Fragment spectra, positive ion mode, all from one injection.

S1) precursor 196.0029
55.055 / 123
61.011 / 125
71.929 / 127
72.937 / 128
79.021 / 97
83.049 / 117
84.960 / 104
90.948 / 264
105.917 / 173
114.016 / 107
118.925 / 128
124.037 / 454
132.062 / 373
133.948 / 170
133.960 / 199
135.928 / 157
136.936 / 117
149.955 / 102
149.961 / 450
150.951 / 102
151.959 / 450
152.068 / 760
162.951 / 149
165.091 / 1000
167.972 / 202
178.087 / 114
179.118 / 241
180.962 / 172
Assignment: Likely inorganic or metal-containing ion. This scan alone may not settle the call. Retention time: 466 s.

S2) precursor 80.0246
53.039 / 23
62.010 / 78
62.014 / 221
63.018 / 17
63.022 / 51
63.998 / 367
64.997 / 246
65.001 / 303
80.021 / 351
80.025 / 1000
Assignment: The ion is C2H7OS+. What was isolated is the M+1 isotope of that ion. Retention time: 463 s.

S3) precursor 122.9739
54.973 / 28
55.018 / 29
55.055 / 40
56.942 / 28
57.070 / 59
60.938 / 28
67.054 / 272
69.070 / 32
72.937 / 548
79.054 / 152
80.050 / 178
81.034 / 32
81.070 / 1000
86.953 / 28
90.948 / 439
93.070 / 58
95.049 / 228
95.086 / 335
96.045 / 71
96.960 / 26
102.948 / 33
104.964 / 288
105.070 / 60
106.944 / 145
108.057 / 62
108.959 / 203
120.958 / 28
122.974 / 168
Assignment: Neutral losses: H2O to 104.964, CH4O to 90.948. No formula scored well. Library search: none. Retention time: 462 s.

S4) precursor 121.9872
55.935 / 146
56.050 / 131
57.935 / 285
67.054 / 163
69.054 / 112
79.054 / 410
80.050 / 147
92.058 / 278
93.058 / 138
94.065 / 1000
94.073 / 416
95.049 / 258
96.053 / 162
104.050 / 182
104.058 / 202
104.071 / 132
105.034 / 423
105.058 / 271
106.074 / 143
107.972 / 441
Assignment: No formula scored well. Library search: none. Retention time: 463 s.

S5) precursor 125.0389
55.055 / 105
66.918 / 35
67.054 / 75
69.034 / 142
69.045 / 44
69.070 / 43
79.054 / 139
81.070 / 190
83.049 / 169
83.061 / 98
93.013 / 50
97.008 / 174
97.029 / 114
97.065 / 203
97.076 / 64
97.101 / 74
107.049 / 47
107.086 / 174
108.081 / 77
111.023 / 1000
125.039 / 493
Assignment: Neutral losses: C2H4 to 97.008. No formula scored well. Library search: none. Retention time: 465 s.

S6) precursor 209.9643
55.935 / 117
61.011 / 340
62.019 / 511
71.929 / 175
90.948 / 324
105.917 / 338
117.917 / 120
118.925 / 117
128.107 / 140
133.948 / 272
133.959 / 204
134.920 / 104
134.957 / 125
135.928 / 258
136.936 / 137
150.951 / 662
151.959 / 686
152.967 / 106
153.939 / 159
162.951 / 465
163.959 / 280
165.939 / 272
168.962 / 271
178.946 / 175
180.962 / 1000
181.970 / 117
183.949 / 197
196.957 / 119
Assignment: Likely inorganic or metal-containing ion. Retention time: 462 s.

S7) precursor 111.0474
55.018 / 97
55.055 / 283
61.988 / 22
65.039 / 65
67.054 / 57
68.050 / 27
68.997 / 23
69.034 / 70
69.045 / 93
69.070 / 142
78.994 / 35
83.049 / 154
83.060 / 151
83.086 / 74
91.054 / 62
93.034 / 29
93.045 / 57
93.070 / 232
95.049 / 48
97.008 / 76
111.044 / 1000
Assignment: No formula scored well. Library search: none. Retention time: 465 s.

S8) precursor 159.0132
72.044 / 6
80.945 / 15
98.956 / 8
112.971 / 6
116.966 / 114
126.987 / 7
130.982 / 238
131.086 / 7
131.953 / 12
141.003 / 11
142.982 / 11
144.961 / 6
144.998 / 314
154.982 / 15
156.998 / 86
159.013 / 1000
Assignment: Neutral losses: C2H4 to 130.982, C3H6 to 116.966. No formula scored well. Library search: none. Retention time: 467 s.

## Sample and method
Acquired on: Q Exactive HF
Setting: river, Luxembourg monitoring
Method: LC-HRMS Q Exactive HF, positive mode
Extract: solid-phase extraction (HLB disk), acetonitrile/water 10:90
Material: river surface water
Project: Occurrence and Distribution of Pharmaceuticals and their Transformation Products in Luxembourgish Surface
